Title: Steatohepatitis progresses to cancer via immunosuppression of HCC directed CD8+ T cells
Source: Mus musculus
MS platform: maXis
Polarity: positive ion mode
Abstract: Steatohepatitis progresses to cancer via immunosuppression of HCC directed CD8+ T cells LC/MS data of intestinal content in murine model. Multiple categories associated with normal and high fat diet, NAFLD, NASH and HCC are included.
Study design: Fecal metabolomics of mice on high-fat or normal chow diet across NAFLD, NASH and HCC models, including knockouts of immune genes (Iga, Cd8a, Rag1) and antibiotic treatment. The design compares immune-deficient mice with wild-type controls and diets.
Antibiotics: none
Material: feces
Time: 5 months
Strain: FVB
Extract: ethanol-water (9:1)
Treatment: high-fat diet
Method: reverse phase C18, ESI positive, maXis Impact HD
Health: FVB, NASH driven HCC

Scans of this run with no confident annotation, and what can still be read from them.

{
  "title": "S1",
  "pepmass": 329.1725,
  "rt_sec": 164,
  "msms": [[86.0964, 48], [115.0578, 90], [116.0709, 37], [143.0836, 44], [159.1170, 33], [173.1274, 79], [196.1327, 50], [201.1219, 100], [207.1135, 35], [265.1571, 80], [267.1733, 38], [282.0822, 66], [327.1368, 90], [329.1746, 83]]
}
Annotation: Neutral losses: CH2O2 + H2O to 265.1571. Fragments with one fitting formula: 159.1170 C12H15+, 116.0709 C5H10NO2+, 86.0964 C5H12N+.

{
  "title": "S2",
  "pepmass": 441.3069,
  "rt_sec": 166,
  "msms": [[116.0706, 15, "C5H10NO2+"], [185.1640, 13, "C10H21N2O+"], [195.1474, 11, "C11H19N2O+"], [196.1294, 6, "C6H18N3O4+"], [211.1055, 9, "C10H15N2O3+"], [213.1220, 19, "C10H17N2O3+"], [213.1576, 15, "C11H21N2O2+"], [229.1523, 18, "C11H21N2O3+"], [298.2493, 11], [326.2451, 25], [327.2516, 6], [376.1826, 6], [439.2902, 14], [441.3063, 100, "C22H41N4O5+ (precursor)"]]
}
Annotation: Likely formula C22H40N4O5 ([M+H]+, ion C22H41N4O5+). This scan alone may not settle the call.

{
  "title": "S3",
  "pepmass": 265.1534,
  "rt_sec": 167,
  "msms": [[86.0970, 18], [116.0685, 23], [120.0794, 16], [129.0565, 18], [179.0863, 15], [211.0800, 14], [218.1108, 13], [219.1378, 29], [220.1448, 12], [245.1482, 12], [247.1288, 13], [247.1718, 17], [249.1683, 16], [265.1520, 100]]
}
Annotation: Best ion formula, uncertain: C14H21N2O3+.

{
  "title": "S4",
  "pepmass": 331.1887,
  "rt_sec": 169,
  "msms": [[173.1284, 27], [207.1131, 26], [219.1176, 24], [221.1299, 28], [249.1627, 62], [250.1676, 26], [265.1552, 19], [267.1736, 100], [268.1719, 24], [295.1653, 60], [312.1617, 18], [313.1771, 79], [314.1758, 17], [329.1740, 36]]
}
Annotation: Likely formula C20H26O4 ([M+H]+, ion C20H27O4+).

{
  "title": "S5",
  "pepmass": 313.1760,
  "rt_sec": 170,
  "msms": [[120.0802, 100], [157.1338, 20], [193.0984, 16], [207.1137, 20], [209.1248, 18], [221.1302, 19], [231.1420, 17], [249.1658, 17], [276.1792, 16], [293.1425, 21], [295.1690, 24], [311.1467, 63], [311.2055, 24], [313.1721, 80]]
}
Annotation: Fragments with one fitting formula: 157.1338 C8H17N2O+, 120.0802 C8H10N+.

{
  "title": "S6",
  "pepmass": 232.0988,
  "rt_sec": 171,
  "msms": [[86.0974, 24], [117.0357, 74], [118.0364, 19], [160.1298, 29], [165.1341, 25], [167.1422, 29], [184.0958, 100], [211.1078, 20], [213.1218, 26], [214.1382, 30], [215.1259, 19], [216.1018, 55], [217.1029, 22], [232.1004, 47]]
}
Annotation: Best ion formula, uncertain: C10H18NO3S+. Much of the strong signal is not assigned to this ion.

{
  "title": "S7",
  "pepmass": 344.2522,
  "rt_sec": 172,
  "msms": [[86.0966, 27, "C5H12N+"], [185.1637, 45, "C10H21N2O+ loss of C7H13NO3"], [186.1684, 6], [199.1768, 5], [211.1466, 4], [213.1575, 100, "C11H21N2O2+ loss of C6H13NO2"], [214.1585, 11], [227.1717, 7], [229.1526, 8, "C11H21N2O3+ loss of C6H13NO"], [231.1680, 11, "C11H23N2O3+ loss of C6H11NO"], [245.1852, 8, "C12H25N2O3+ loss of C5H9NO"], [326.2391, 4], [342.2336, 12], [344.2533, 42, "C17H34N3O4+ (precursor)"]]
}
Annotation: Tentatively Ile-Val-Leu, CCC(C)C(N)C(=O)NC(C(=O)NC(CC(C)C)C(=O)O)C(C)C or a related isomer (C17H33N3O4, [M+H]+).

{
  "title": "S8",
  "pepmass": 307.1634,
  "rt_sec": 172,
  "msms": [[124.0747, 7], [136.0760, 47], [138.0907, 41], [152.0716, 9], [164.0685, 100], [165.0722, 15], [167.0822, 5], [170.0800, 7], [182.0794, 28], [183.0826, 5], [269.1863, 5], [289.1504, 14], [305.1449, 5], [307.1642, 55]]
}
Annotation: Best ion formula, uncertain: C16H23N2O4+. This scan alone may not settle the call.

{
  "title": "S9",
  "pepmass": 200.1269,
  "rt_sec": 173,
  "msms": [[85.0654, 4, "C5H9O+ loss of C5H9NO2"], [86.0738, 2], [112.0993, 2], [116.0707, 73, "C5H10NO2+ loss of C5H8O"], [117.0694, 6, "C9H9+ loss of CH9NO3"], [126.0527, 2], [139.0738, 2], [154.1194, 8], [163.0848, 2], [181.0818, 5], [182.0685, 2], [184.0821, 2], [198.1273, 3], [200.1266, 100, "C10H18NO3+ (precursor)"]]
}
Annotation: Likely formula C10H17NO3 ([M+H]+, ion C10H18NO3+). This scan alone may not settle the call.

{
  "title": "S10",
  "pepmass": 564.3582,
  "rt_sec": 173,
  "msms": [[86.0962, 5], [89.0592, 21, "C4H9O2+ from *CCOCCO"], [120.0820, 6], [133.0844, 21, "C6H13O3+ from *CCOCCOCCO"], [177.1115, 8, "C8H17O4+ from *CCOCCOCCOCCO"], [200.1380, 4], [213.1255, 7, "C15H17O+"], [288.0854, 5], [547.3333, 38, "C24H51O13+ loss of NH3"], [548.3325, 6], [549.3409, 5], [561.2239, 7], [562.3119, 11], [564.3553, 100, "C24H54NO13+ (precursor)"]]
}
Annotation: [M+NH4]+ of C24H50O13, probably dodecaethylene glycol, OCCOCCOCCOCCOCCOCCOCCOCCOCCOCCOCCOCCO.
Ranked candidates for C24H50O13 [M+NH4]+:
  83% dodecaethylene glycol, OCCOCCOCCOCCOCCOCCOCCOCCOCCOCCOCCOCCO
  17% something else

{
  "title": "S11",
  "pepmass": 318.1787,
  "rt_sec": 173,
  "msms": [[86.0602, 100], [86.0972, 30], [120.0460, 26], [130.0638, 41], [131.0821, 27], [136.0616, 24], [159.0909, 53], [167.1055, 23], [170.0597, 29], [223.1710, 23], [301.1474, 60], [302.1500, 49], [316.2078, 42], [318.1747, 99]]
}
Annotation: Fragments with one fitting formula: 86.0972 C5H12N+, 86.0602 C4H8NO+.

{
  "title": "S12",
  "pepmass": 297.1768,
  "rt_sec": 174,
  "msms": [[131.0854, 18, "C10H11+ loss of C3H15N2NaO4"], [145.1060, 20], [147.1166, 16, "C11H15+ loss of C2H11N2NaO4"], [149.0973, 18], [154.1220, 30, "C9H16NO+ loss of C4H10NNaO3"], [177.0872, 23], [182.1150, 100, "C8H17NNaO2+ loss of C5H9NO2"], [189.1232, 38], [205.1221, 22, "C13H17O2+ loss of H9N2NaO2"], [217.1208, 18], [251.1343, 19, "C11H20N2NaO3+ loss of C2H6O"], [261.1516, 30], [279.1582, 35], [295.1625, 23]]
}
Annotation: Best ion formula, uncertain: C13H26N2NaO4+.

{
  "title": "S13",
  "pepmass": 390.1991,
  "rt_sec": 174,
  "msms": [[116.0704, 16, "C5H10NO2+"], [120.0804, 21, "C8H10N+"], [165.1029, 9, "C9H13N2O+"], [166.0864, 26, "C9H12NO2+"], [180.0610, 13], [227.1392, 14], [291.1622, 18], [293.1448, 17, "C13H22N2NaO4+ loss of C5H7NO"], [313.1516, 20], [324.2174, 9], [375.1712, 13], [388.1902, 20], [388.2242, 24], [390.2006, 100, "C18H29N3NaO5+ (precursor)"]]
}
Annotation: Likely formula C18H29N3O5 ([M+Na]+, ion C18H29N3NaO5+). Class: Polypeptides. Another ion of the same compound would help confirm this.

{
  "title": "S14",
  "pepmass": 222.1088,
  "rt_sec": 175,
  "msms": [[86.0970, 12, "C5H12N+ loss of C5H5NaO3"], [110.0717, 25], [119.0859, 12, "C9H11+ loss of CH6NNaO3"], [130.0871, 11, "C6H12NO2+ loss of C4H5NaO"], [151.0767, 13], [155.0542, 13], [157.9727, 12], [163.0755, 21, "C10H11O2+ loss of H6NNaO"], [176.1034, 12, "C9H15NNaO+ loss of CH2O2"], [177.1293, 15], [195.0563, 13], [197.0819, 12], [205.0821, 12, "C10H14NaO3+ loss of NH3"], [222.1096, 100, "C10H17NNaO3+ (precursor)"]]
}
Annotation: Likely formula C10H17NO3 ([M+Na]+, ion C10H17NNaO3+). Another ion of the same compound would help confirm this.

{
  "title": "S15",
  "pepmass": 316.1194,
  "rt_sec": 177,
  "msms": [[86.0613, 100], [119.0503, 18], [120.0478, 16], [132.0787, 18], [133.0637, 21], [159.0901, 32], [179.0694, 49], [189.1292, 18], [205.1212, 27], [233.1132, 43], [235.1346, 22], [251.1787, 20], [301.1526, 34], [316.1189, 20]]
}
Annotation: Unassigned.

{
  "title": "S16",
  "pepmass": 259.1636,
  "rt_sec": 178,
  "msms": [[86.0981, 9], [147.0096, 6], [154.0817, 7], [154.1215, 20, "C9H16NO+ loss of C3H7NO3"], [155.1261, 7], [196.1339, 6, "C11H18NO2+ loss of CH5NO2"], [197.1345, 10], [200.1460, 7], [207.1112, 11, "C11H15N2O2+ loss of CH8O2"], [223.1428, 70, "C12H19N2O2+ loss of 2 H2O"], [241.1525, 47, "C12H21N2O3+ loss of H2O"], [242.1548, 9], [257.1183, 9], [259.1622, 100, "C12H23N2O4+ (precursor)"]]
}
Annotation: Likely formula C12H22N2O4 ([M+H]+, ion C12H23N2O4+).

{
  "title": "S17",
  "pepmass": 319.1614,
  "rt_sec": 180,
  "msms": [[130.0655, 20, "C9H8N+ loss of C8H15NO4"], [132.0802, 22, "C9H10N+ loss of C8H13NO4"], [144.0790, 29, "C10H10N+ loss of C7H13NO4"], [158.1126, 13], [159.0910, 100, "C10H11N2+ loss of C7H12O4"], [160.0885, 11], [170.0582, 15, "C11H8NO+ loss of C6H15NO3"], [180.1006, 12, "C10H14NO2+ loss of C7H9NO2"], [199.1074, 10, "C9H15N2O3+ loss of C8H8O"], [222.1072, 15], [301.1164, 13], [301.1536, 92, "C17H21N2O3+ loss of H2O"], [302.1540, 17], [319.1628, 91, "C17H23N2O4+ (precursor)"]]
}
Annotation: Likely formula C17H22N2O4 ([M+H]+, ion C17H23N2O4+). This scan alone may not settle the call.

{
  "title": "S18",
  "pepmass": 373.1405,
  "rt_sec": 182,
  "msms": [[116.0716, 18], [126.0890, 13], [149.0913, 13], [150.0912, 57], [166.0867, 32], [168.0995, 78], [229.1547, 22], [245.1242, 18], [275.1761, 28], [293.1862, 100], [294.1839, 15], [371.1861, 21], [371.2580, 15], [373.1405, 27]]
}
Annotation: Neutral losses: SO3 to 293.1862.

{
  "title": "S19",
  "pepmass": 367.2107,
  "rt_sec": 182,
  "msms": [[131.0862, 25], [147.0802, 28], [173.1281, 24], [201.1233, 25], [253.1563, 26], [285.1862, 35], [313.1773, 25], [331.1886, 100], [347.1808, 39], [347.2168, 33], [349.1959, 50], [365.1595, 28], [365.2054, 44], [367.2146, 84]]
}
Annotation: Neutral losses: 2 H2O to 331.1886. Fragments with one fitting formula: 131.0862 C10H11+.

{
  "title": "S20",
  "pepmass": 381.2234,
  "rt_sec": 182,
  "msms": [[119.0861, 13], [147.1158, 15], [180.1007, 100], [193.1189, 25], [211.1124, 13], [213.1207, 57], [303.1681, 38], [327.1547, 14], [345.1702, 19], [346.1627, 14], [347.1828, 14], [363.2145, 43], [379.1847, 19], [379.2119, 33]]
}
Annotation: Neutral losses: H2O to 363.2145. Fragments with one fitting formula: 119.0861 C9H11+.

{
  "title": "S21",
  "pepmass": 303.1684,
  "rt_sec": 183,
  "msms": [[112.0727, 13], [120.0788, 13], [121.0936, 11], [124.0749, 19, "C7H10NO+ loss of C10H13NO2"], [138.0910, 20, "C8H12NO+ loss of C9H11NO2"], [140.0700, 17, "C7H10NO2+ loss of C10H13NO"], [161.0952, 18, "C11H13O+ loss of C6H10N2O2"], [180.1002, 100, "C10H14NO2+ loss of C7H9NO"], [181.1056, 15], [207.1002, 12, "C12H15O3+ loss of C5H8N2"], [267.1221, 10], [285.1100, 34], [301.1340, 10], [301.1597, 12]]
}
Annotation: Best ion formula, uncertain: C17H23N2O3+.

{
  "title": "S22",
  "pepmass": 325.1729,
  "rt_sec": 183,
  "msms": [[95.0836, 17], [122.0962, 22, "C8H12N+"], [136.0755, 70, "C8H10NO+ loss of C8H15NO4"], [164.0687, 90, "C9H10NO2+ loss of C7H15NO3"], [169.1007, 22, "C13H13+ loss of C3H12N2O5"], [173.1332, 16, "C13H17+ loss of C3H8N2O5"], [182.0789, 100, "C9H12NO3+ loss of C7H13NO2"], [183.1160, 17, "C14H15+ loss of C2H10N2O5"], [188.1107, 17], [221.1189, 23], [269.1820, 23], [277.1409, 18], [306.1369, 38], [323.1818, 18]]
}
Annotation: Best ion formula, uncertain: C16H25N2O5+. Another ion of the same compound would help confirm this.

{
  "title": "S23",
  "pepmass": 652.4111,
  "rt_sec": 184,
  "msms": [[89.0609, 24], [131.0706, 4, "C6H11O3+"], [133.0854, 35, "C6H13O3+ from *CCOCCOCCO"], [134.0885, 4], [177.1135, 6], [180.1030, 10], [303.1681, 5], [310.1278, 3, "C15H20NO6+"], [377.1356, 3], [635.2802, 3], [635.3836, 17, "C28H59O15+ loss of NH3"], [636.3851, 6], [637.3879, 3], [652.4127, 100, "C28H62NO15+ (precursor)"]]
}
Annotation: [M+NH4]+ of C28H58O15, probably HO-PEG14-OH, OCCOCCOCCOCCOCCOCCOCCOCCOCCOCCOCCOCCOCCOCCO.
Ranked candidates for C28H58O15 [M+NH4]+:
  83% HO-PEG14-OH, OCCOCCOCCOCCOCCOCCOCCOCCOCCOCCOCCOCCOCCOCCO
  17% something else

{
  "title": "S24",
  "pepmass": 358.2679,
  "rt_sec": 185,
  "msms": [[86.0976, 87], [116.0700, 98, "C5H10NO2+"], [159.1201, 8], [199.1792, 82, "C11H23N2O+ loss of C7H13NO3"], [214.0509, 11], [227.1732, 100, "C12H23N2O2+ loss of C6H13NO2"], [228.1746, 21], [229.1510, 11], [241.1542, 15, "C12H21N2O3+ loss of C6H15NO"], [245.1839, 28, "C12H25N2O3+ loss of C6H11NO"], [323.1791, 11], [339.2245, 11], [356.2090, 35], [358.2669, 29, "C18H36N3O4+ (precursor)"]]
}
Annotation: Tentatively Leu-Leu-Ile, CCC(C)C(NC(=O)C(CC(C)C)NC(=O)C(N)CC(C)C)C(=O)O or a related isomer (C18H35N3O4, [M+H]+).

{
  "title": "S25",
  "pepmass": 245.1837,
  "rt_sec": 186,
  "msms": [[86.0969, 100, "C5H12N+ loss of C7H13NO3"], [101.0605, 8, "C5H9O2+ loss of C7H16N2O"], [119.0840, 8, "C9H11+ loss of C3H14N2O3"], [133.1000, 6, "C10H13+ loss of C2H12N2O3"], [135.1142, 6], [152.0467, 5], [160.0847, 7], [163.1094, 7], [172.0844, 6], [178.1001, 7], [199.1893, 12], [211.1368, 5], [227.1432, 9], [245.1837, 85, "C12H25N2O3+ (precursor)"]]
}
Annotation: Likely formula C12H24N2O3 ([M+H]+, ion C12H25N2O3+). Class: Carboxylic acids and derivatives. This scan alone may not settle the call.
Ranked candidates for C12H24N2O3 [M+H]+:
  22% Leucylleucine, CC(C)CC(N)C(=O)NC(CC(C)C)C(=O)O
  11% H-Leu-Ile-OH, CCC(C)C(NC(=O)C(N)CC(C)C)C(=O)O
  67% something else

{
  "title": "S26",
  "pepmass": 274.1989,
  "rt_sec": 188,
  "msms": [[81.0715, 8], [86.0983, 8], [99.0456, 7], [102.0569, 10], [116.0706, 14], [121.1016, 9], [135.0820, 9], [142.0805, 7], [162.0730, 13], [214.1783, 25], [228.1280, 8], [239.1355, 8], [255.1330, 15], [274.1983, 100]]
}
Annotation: Composition C14H28NO4+; not identified further. This scan alone may not settle the call.

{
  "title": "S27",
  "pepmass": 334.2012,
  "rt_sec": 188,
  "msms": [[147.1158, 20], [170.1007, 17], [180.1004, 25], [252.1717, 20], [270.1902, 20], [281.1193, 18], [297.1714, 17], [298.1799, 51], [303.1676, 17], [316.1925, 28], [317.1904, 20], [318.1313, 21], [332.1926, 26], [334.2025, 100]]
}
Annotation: Best ion formula, uncertain: C19H28NO4+.

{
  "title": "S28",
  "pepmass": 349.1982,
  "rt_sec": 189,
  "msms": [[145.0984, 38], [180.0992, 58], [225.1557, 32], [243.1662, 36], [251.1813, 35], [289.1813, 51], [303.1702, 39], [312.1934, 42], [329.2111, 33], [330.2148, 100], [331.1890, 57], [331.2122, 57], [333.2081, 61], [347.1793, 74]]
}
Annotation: Neutral losses: H2O to 331.1890.

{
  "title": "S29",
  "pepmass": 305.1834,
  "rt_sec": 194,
  "msms": [[118.0644, 7, "C8H8N+ loss of C9H17NO3"], [133.1023, 6], [135.1173, 5, "C10H15+ loss of C7H10N2O3"], [136.0750, 18, "C8H10NO+ loss of C9H15NO2"], [136.1111, 5, "C9H14N+ loss of C8H11NO3"], [137.0771, 5], [153.0952, 6], [180.1012, 100, "C10H14NO2+ loss of C7H11NO"], [181.1031, 21], [231.1428, 6], [271.1503, 5], [287.1379, 5], [303.1628, 13], [305.1800, 7]]
}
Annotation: Likely formula C17H24N2O3 ([M+H]+, ion C17H25N2O3+). This scan alone may not settle the call.
